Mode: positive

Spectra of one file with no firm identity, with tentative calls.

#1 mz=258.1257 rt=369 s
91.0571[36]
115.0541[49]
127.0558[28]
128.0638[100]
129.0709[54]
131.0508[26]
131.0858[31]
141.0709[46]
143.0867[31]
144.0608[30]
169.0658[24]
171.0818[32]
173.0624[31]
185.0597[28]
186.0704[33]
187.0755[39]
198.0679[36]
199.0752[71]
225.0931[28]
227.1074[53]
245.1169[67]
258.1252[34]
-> By mass alone: 143.0867 C11H11+, 141.0709 C11H9+, 131.0858 C10H11+, 129.0709 C10H9+, 127.0558 C10H7+.

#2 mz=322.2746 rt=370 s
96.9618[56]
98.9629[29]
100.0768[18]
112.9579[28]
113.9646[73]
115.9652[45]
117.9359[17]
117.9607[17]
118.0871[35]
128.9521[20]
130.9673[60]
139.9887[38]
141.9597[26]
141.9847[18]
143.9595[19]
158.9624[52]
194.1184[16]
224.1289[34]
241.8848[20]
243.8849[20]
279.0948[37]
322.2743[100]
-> Assigned ions: 194.1184 C11H16NO2+, 118.0871 C5H12NO2+, 100.0768 C5H10NO+. Best ion formula, uncertain: C20H36NO2+. Some main peaks are unassigned, so the spectrum may be mixed.

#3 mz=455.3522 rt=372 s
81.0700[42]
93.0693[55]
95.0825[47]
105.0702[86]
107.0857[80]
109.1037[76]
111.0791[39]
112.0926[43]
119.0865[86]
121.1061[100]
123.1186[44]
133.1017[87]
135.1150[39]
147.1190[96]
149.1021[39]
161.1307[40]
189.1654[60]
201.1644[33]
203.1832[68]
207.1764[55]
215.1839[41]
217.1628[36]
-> Ion formula C30H47O3+; adduct and structure open. Some main peaks are unassigned, so the spectrum may be mixed.

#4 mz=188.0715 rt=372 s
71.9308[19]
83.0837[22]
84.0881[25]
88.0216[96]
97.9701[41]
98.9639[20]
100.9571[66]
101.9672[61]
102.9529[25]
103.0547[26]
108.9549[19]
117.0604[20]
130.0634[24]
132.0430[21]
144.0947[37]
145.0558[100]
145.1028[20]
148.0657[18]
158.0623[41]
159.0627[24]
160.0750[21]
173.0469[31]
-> Precursor loses CH2O to 158.0623. By mass alone: 103.0547 C8H7+.

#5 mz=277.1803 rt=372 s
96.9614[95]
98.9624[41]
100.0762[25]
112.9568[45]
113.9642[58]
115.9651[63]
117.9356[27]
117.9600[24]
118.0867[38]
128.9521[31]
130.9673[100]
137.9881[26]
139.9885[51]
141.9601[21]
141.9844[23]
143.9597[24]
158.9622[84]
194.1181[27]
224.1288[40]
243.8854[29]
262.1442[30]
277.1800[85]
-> Best ion formula, uncertain: C17H25O3+. A better scan would help confirm this. Some main peaks are unassigned, so the spectrum may be mixed.

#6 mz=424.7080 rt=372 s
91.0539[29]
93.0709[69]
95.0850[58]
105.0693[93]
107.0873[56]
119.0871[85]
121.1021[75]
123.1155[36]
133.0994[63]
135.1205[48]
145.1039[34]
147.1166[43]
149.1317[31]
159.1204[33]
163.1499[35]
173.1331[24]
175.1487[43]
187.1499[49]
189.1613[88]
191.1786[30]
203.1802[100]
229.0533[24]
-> By mass alone: 163.1499 C12H19+, 121.1021 C9H13+, 119.0871 C9H11+, 107.0873 C8H11+, 93.0709 C7H9+.

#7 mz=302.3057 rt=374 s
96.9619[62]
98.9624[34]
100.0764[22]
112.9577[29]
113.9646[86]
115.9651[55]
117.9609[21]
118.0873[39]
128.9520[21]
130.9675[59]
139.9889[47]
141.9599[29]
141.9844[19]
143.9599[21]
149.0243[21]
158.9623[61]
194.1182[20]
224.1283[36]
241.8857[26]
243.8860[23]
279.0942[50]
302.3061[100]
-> Best ion formula, uncertain: C18H40NO2+. Some main peaks are unassigned, so the spectrum may be mixed.

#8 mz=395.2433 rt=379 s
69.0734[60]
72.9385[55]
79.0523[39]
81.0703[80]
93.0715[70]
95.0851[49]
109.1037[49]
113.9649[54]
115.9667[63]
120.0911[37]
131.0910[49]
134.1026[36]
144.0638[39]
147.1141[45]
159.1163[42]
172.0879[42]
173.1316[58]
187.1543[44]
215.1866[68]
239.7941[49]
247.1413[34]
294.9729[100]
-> Likely formula C22H34O6 ([M+H]+, ion C22H35O6+). Some main peaks are unassigned, so the spectrum may be mixed.

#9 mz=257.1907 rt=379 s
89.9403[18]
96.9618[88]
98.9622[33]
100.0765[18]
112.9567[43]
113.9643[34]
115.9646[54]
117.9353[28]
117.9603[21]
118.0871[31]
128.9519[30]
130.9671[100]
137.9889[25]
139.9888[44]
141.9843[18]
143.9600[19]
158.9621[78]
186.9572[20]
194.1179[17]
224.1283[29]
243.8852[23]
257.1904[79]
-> Best ion formula, uncertain: C18H25O+. A better scan would help confirm this. Some main peaks are unassigned, so the spectrum may be mixed.

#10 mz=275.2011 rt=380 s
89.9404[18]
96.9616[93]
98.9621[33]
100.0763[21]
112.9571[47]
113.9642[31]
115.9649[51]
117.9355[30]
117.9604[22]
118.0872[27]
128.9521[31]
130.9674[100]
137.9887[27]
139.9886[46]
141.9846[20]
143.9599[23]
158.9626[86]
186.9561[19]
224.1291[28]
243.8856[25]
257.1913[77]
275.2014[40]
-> Precursor loses H2O to 257.1913. Best ion formula, uncertain: C18H27O2+. Some main peaks are unassigned, so the spectrum may be mixed.

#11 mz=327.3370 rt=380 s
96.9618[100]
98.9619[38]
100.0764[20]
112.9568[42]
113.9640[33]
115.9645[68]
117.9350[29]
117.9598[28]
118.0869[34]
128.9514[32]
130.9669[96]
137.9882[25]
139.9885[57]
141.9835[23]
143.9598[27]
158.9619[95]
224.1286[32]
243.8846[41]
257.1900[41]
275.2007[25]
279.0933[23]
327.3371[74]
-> Ion formula C20H43N2O+; adduct and structure open. A better scan would help confirm this. Some main peaks are unassigned, so the spectrum may be mixed.

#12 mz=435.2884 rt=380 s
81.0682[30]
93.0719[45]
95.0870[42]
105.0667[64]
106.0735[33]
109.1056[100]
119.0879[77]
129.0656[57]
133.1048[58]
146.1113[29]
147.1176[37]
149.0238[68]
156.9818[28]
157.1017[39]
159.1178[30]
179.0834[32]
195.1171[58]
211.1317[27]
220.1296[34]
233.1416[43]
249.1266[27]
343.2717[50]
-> Best ion formula, uncertain: C27H40NaO3+. Some main peaks are unassigned, so the spectrum may be mixed.

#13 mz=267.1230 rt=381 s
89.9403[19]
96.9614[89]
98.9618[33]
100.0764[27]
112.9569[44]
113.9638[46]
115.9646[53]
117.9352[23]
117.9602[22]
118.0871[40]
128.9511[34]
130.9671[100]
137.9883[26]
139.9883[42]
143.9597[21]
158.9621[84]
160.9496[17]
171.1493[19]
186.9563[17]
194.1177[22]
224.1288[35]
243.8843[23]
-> Probably not a sample metabolite as such: calcium adduct ion, CaC8H23N2O5+.

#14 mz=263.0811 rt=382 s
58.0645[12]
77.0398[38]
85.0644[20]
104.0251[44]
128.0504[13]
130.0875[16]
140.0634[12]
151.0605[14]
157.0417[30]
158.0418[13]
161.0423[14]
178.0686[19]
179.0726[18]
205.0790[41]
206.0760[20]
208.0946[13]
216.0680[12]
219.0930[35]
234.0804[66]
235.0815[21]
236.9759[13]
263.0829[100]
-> Precursor loses CO2 to 219.0930. By mass alone: 128.0504 C9H6N+, 77.0398 C6H5+, 58.0645 C3H8N+.

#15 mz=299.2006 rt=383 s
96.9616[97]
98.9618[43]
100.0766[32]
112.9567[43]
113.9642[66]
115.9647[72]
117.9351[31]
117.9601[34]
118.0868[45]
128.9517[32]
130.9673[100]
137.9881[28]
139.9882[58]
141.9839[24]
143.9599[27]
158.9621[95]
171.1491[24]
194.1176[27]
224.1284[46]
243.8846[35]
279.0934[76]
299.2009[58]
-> Ion formula C20H27O2+; adduct and structure open. A better scan would help confirm this. Some main peaks are unassigned, so the spectrum may be mixed.

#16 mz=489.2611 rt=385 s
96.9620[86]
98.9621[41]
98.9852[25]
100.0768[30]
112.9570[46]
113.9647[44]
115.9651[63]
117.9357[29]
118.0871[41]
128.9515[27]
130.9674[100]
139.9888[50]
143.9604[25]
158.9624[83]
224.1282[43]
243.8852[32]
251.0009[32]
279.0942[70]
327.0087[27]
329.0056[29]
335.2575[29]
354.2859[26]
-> By mass alone: 118.0871 C5H12NO2+, 100.0768 C5H10NO+.

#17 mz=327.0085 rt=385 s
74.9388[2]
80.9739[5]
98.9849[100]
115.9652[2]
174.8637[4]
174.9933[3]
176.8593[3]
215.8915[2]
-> Likely formula C9H18Cl3O4P ([M+H]+, ion C9H19Cl3O4P+).

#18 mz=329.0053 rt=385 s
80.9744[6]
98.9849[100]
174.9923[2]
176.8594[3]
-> Best ion formula, uncertain: C9H19Cl3O4P+. What was isolated is the M+2 isotope of that ion.

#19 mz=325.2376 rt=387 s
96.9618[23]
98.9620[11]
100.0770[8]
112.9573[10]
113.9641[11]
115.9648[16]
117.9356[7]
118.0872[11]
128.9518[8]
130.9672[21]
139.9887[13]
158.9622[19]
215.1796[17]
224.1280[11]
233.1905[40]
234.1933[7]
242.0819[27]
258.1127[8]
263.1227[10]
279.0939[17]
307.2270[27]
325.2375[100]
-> Precursor loses H2O to 307.2270. Best ion formula, uncertain: C19H33O4+.

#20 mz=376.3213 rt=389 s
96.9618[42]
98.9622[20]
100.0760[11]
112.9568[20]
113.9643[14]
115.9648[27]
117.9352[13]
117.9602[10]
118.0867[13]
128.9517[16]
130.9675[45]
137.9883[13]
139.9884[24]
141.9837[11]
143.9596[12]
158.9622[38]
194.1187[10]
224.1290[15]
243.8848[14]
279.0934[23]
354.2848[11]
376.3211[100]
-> Ion formula C24H42NO2+; adduct and structure open. A better scan would help confirm this. Some main peaks are unassigned, so the spectrum may be mixed.

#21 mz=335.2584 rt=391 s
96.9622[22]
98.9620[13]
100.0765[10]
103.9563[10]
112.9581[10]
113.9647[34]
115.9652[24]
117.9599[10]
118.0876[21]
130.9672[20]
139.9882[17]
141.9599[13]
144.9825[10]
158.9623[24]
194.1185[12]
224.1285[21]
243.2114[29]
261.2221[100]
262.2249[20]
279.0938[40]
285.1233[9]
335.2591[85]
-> Likely formula C21H34O3 ([M+H]+, ion C21H35O3+). Some main peaks are unassigned, so the spectrum may be mixed.

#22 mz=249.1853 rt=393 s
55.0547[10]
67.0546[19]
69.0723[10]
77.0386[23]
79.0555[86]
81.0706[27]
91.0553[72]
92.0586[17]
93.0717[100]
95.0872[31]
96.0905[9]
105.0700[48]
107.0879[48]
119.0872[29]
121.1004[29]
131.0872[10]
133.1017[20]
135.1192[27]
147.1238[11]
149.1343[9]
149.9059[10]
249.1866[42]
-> Ion formula C16H25O2+; adduct and structure open.
